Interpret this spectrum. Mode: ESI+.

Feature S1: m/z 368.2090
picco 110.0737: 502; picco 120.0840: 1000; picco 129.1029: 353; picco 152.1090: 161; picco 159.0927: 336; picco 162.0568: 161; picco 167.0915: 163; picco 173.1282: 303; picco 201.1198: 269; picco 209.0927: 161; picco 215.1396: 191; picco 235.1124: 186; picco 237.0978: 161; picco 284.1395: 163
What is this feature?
Fragments with one fitting formula: 129.1029 C6H13N2O+. Retention 3.3 min.

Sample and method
Species: Homo sapiens
Mass spectrometer: maXis
Sample: method: Bruker maXis Impact II, C18 reversed-phase LC-MS/MS; clinical group: cystic fibrosis; material: sputum; extract: ethyl acetate and methanol
Data set: Longitudinal CF Sputum Samples
Keywords: Cystic Fibrosis
